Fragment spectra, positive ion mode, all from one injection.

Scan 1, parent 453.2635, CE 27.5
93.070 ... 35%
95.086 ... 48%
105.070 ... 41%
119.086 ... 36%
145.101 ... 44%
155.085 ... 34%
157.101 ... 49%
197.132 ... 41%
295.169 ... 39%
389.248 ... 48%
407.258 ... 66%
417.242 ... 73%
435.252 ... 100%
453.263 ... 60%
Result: Losses from the precursor: CH2O2 to 407.258, CH2O2 + H2O to 389.248. Composition C28H37O5+; not identified further. (p = 0.99).

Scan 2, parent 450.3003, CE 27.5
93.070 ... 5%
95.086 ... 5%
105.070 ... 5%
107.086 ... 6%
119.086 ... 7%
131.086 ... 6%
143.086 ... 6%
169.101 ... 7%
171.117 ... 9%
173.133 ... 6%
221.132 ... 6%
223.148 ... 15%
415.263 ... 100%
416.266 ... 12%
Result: Losses from the precursor: H2O + NH3 to 415.263. Main product ions: 415.263 C29H35O2+, 223.148 C17H19+, 171.117 C13H15+, 169.101 C13H13+, 119.086 C9H11+, 107.086 C8H11+. Best ion formula, uncertain: C29H40NO3+. (p = 0.89).

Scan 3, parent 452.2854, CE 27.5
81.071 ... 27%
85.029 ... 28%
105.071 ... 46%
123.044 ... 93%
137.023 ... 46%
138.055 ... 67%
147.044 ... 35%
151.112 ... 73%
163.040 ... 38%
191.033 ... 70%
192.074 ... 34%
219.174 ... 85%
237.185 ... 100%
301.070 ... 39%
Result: Best ion formula, uncertain: C21H42NO9+. (p = 0.60).

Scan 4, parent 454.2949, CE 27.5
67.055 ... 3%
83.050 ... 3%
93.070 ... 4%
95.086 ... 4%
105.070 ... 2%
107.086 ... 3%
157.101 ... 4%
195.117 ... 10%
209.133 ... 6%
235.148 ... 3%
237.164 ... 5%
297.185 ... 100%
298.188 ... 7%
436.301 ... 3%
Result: Best ion formula, uncertain: C28H40NO4+. (p = 0.83).

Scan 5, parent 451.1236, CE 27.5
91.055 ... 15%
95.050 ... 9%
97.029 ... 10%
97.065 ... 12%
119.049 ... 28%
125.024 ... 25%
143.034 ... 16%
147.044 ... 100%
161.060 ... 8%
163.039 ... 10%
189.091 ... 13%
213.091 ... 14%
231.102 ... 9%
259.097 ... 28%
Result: Peaks explained: 259.097 C15H15O4+, 147.044 C9H7O2+, 125.024 C6H5O3+, 119.049 C8H7O+. [M+H]+ of C21H22O11; a weak lead is O=C(C=Cc1ccc(O)cc1)OCC1OC(Oc2c(CO)occc2=O)C(O)C(O)C1O or something close to it. (p = 0.50).

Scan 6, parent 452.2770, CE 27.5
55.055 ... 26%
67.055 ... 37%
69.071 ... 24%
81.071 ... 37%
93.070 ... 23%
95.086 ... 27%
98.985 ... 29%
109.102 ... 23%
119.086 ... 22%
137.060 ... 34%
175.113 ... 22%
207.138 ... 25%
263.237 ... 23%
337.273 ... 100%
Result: Composition C21H43NO7P+; not identified further. (p = 0.98).

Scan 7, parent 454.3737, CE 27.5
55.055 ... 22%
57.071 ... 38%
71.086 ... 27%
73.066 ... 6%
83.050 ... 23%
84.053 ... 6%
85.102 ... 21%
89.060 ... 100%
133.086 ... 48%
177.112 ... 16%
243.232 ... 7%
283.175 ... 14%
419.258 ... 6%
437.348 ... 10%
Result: Losses from the precursor: NH3 to 437.348. Fragments: 133.086 C6H13O3+, 89.060 C4H9O2+, 83.050 C5H7O+, 71.086 C5H11+, 57.071 C4H9+, 55.055 C4H7+. [M+NH4]+ of C23H48O7; a weak lead is CCCCCCCCCCCOCCOCCOCCOCCOCCOCCO or something close to it. (p = 0.64).
Candidates for C23H48O7 [M+NH4]+, with the chance of each: CCCCCCCCCCCOCCOCCOCCOCCOCCOCCO 64% | other 36%

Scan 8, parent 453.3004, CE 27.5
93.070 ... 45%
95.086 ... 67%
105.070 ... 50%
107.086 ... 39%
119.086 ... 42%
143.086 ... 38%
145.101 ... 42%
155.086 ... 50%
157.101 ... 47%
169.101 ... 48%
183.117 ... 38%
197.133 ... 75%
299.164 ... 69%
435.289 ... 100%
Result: Composition C29H41O4+; not identified further. (p = 0.98).

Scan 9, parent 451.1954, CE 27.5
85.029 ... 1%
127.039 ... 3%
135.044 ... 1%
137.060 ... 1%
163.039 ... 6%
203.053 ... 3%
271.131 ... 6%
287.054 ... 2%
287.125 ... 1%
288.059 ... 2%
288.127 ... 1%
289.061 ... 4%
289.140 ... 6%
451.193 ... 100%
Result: By mass alone: 127.039 C6H7O3+, 85.029 C4H5O2+.

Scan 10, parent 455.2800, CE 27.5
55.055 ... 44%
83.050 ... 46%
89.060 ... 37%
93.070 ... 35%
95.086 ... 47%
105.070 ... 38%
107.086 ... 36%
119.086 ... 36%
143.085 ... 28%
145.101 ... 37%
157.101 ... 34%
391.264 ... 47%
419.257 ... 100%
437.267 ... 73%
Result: Losses from the precursor: CH2O2 + H2O to 391.264. Composition C28H39O5+; not identified further. (p = 0.94).

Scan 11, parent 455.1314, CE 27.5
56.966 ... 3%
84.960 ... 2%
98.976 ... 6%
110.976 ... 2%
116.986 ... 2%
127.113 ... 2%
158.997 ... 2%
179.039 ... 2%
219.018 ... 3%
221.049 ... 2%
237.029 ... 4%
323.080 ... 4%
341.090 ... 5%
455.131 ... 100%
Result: Not annotated.

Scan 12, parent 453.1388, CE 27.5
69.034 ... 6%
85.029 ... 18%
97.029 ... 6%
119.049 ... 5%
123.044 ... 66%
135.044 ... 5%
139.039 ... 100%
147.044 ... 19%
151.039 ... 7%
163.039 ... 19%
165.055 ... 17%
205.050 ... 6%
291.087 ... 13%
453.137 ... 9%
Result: Losses from the precursor: C6H10O5 to 291.087. [M+H]+ of C21H24O11; a weak lead is Catechin 7-O-glucopyranoside, OCC1OC(Oc2cc(O)c3c(c2)OC(c2ccc(O)c(O)c2)C(O)C3)C(O)C(O)C1O or something close to it. Class: Flavonoids. (p = 0.52).
Candidates for C21H24O11 [M+H]+, with the chance of each: Catechin 7-O-glucopyranoside, OCC1OC(Oc2cc(O)c3c(c2)OC(c2ccc(O)c(O)c2)C(O)C3)C(O)C(O)C1O 9% | Catechin-5-O-glucoside, OCC1OC(Oc2cc(O)cc3c2CC(O)C(c2ccc(O)c(O)c2)O3)C(O)C(O)C1O 5% | other 86%

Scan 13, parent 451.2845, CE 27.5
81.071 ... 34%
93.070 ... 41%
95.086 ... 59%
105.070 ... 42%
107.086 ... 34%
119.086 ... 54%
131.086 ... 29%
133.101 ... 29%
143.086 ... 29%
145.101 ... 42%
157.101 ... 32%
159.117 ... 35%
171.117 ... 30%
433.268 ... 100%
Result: Best ion formula, uncertain: C29H39O4+. (p = 0.77).

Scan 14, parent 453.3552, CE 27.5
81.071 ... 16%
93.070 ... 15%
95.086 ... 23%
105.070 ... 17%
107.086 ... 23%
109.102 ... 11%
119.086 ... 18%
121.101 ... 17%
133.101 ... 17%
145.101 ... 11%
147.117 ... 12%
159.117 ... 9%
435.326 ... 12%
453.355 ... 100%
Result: By mass alone: 121.101 C9H13+, 119.086 C9H11+, 107.086 C8H11+, 105.070 C8H9+, 95.086 C7H11+.

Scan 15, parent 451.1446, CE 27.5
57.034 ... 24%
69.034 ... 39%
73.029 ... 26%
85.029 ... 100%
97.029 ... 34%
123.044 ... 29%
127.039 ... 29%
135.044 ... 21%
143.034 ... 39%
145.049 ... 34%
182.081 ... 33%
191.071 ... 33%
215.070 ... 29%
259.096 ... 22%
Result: Losses from the precursor: C12H20O10 to 127.039. Best ion formula, uncertain: C18H27O13+. (p = 0.82).
Candidates for C18H26O13 [M+H]+, with the chance of each: CC(=O)OCC1OC(OCC2OC(O)C(OC(C)=O)C2OC(C)=O)C(O)C1OC(C)=O 10% | other 90%

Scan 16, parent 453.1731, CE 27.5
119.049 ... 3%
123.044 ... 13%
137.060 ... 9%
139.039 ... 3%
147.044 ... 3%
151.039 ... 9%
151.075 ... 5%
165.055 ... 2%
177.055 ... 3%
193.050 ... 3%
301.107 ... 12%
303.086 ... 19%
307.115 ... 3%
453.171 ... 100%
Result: Losses from the precursor: C6H10O4 to 307.115. By mass alone: 139.039 C7H7O3+, 123.044 C7H7O2+.

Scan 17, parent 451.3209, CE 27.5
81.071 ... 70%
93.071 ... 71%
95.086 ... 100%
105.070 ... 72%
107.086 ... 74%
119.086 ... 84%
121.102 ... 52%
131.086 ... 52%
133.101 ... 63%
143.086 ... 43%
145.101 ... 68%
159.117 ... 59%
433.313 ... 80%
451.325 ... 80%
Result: By mass alone: 119.086 C9H11+, 107.086 C8H11+, 105.070 C8H9+, 95.086 C7H11+, 93.071 C7H9+.

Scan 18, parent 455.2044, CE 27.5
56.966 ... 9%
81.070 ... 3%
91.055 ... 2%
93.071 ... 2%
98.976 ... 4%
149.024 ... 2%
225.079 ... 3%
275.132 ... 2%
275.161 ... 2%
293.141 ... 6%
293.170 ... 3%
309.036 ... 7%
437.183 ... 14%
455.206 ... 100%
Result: By mass alone: 93.071 C7H9+, 91.055 C7H7+, 81.070 C6H9+.

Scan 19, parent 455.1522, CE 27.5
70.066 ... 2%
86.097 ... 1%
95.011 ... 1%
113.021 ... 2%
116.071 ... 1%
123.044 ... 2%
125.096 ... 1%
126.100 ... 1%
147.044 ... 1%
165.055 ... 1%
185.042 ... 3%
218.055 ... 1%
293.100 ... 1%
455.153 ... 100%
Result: Losses from the precursor: C6H10O5 to 293.100. By mass alone: 125.096 C8H13O+, 123.044 C7H7O2+, 116.071 C5H10NO2+, 86.097 C5H12N+.

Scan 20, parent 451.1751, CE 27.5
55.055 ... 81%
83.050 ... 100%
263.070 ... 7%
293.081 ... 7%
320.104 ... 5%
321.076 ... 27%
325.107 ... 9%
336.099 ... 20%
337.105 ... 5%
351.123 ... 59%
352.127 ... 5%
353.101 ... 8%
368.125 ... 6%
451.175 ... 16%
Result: Likely formula C26H26O7 ([M+H]+, ion C26H27O7+). (p = 0.83).

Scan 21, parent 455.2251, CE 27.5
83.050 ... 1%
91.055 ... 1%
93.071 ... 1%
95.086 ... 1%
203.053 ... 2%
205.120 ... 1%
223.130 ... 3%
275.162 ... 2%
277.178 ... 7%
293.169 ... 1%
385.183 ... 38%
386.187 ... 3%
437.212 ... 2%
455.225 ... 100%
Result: Main product ions: 385.183 C17H30NaO8+, 277.178 C15H26NaO3+, 223.130 C11H20NaO3+. Likely formula C21H36O9 ([M+Na]+, ion C21H36NaO9+). (p = 0.89).

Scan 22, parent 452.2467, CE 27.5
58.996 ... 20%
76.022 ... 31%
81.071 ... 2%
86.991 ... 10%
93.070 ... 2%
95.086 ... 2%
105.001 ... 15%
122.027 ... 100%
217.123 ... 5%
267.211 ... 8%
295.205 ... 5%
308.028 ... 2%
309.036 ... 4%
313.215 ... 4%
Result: Best ion formula, uncertain: C24H38NO5S+. (p = 0.63).

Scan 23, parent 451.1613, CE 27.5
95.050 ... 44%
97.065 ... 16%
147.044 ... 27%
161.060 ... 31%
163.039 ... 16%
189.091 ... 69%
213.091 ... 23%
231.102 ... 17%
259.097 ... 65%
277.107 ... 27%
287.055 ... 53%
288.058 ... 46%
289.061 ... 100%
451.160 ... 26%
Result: Candidate ion formulas, none certain: C23H23N4O6+ 0.87. The first would be C23H22N4O6 as [M+H]+. Assuming C23H23N4O6+: fragments: 289.061 C17H9N2O3+, 287.055 C15H11O6+, 259.097 C15H15O4+, 189.091 C12H13O2+, 161.060 C10H9O2+, 95.050 C6H7O+.

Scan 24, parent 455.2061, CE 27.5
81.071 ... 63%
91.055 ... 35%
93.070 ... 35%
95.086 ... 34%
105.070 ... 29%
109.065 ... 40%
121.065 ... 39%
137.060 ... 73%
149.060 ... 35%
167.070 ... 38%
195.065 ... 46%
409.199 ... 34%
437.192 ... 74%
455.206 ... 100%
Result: Best ion formula, uncertain: C26H31O7+. (p = 0.84).

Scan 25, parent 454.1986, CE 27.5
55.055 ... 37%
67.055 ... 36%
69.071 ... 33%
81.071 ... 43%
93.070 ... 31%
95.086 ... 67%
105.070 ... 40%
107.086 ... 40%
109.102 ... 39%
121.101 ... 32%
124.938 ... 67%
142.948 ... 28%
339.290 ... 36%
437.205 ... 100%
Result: By mass alone: 109.102 C8H13+, 107.086 C8H11+, 105.070 C8H9+, 95.086 C7H11+, 81.071 C6H9+.

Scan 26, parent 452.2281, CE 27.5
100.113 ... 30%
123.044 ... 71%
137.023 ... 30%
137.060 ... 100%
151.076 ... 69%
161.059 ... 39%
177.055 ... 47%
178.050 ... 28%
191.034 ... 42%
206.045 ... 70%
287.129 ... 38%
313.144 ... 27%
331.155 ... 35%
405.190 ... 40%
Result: Fragments: 206.045 C10H8NO4+, 137.060 C8H9O2+, 123.044 C7H7O2+. Best ion formula, uncertain: C23H34NO8+. (p = 0.83).

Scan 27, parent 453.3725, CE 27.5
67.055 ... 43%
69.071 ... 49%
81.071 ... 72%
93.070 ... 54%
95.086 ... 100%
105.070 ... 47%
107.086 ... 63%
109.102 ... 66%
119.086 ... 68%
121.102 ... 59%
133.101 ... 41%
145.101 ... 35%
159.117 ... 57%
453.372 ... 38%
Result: By mass alone: 121.102 C9H13+, 119.086 C9H11+, 109.102 C8H13+, 107.086 C8H11+, 95.086 C7H11+.

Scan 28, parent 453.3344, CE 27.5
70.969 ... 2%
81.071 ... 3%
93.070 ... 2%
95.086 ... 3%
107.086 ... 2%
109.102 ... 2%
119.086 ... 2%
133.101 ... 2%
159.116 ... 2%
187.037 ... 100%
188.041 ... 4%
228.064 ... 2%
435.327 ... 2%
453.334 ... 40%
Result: Best ion formula, uncertain: C28H46NaO3+. (p = 0.68).
Candidates for C28H46O3 [M+Na]+, with the chance of each: Cc1cc(O)c(C=O)c2c1OC(C)(CCCC(C)CCCC(C)CCCC(C)C)CC2 18% | CC1=C(C)C2=C(CCC(C)(CCCC(C)CCCC(C)CCCC(C)C)O2)C(=O)C1=O 10% | Cc1c(O)cc2c(c1C=O)OC(C)(CCCC(C)CCCC(C)CCCC(C)C)CC2 7% | CC(=CCC1=C(O)C(C)=C(C)C(=O)C1=O)CCCC(C)CCCC(C)CCCC(C)C 6% | CC(=O)c1c(O)ccc2c1OC(C)(CCCC(C)CCCC(C)CCCC(C)C)CC2 5% | other 54%

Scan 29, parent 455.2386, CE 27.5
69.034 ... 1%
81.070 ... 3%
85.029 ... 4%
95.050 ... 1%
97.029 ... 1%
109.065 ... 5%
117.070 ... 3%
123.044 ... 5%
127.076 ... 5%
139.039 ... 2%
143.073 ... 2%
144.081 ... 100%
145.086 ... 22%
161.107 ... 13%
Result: Candidate ion formulas, none certain: C22H35N2O8+ 0.70. Assuming C22H35N2O8+: fragment formulas: 161.107 C10H13N2+, 144.081 C10H10N+, 123.044 C7H7O2+.

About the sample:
Species named by the depositors: Schisandra chinensis
MS platform: Q Exactive
Title: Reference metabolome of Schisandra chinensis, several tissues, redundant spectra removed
